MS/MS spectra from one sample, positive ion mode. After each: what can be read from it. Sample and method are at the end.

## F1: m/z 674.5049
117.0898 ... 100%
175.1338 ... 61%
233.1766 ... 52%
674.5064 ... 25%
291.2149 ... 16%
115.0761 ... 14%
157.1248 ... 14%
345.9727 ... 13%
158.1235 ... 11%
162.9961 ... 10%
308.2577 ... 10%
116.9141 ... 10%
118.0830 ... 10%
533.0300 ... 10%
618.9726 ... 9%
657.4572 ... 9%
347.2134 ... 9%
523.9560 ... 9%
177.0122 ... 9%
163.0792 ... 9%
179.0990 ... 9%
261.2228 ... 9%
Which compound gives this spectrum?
[M+NH4]+ of C33H68O12, probably PPG (11), CC(O)COC(C)COC(C)COC(C)COC(C)COC(C)COC(C)COC(C)COC(C)COC(C)COC(C)CO. Class: Organooxygen compounds. Retention 5.5 min.
Annotated peaks: 674.5064: precursor; 308.2577: C19H34NO2+; 291.2149: C15H31O5+; 261.2228: C18H29O+; 233.1766: C12H25O4+; 175.1338: C9H19O3+; 117.0898: C6H13O2+; 115.0761: C6H11O2+
Chance of each structure for C33H68O12 [M+NH4]+: PPG (11), CC(O)COC(C)COC(C)COC(C)COC(C)COC(C)COC(C)COC(C)COC(C)COC(C)COC(C)CO (83%); not listed (17%)

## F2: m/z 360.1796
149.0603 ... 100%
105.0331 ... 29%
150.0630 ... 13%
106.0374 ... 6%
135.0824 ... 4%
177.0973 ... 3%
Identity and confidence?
Tentative composition C20H26NO5+. A better scan would help confirm this. Retention 5.7 min.
Annotated peaks: 149.0603: C9H9O2+; 105.0331: C7H5O+

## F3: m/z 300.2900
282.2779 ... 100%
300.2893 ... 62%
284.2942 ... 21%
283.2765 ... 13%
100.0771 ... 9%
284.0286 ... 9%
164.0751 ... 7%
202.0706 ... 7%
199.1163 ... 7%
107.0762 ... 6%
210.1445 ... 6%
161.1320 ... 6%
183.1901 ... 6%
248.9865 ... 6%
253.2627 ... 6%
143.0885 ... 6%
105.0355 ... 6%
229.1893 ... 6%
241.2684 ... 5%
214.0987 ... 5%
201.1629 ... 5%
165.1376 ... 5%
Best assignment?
Tentatively the lipid SPB 18:1;O2 (C18H37NO2, [M+H]+). Retention 5.7 min.
Annotated peaks: 300.2893: precursor; 282.2779: C18H36NO+; 161.1320: C12H17+

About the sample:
Organism: Trachymyrmex septentrionalis fungus garden (with Leucoagaricus fungus)
Mass spectrometer: maXis
Sample metadata: health: healthy; setting: Georgia (colony collection site); latitude and longitude as deposited: 33.08 N, 81.77 W; material: fungus garden; extract: dichloromethane-methanol 2:1; method: UPLC C18 reversed phase, maXis Q-TOF, ESI positive
Dataset: Fungus-growing T. septentrionalis Gardens Extracts LC-MS/MS
Tags: Trachymyrmex septentrionalis
Repository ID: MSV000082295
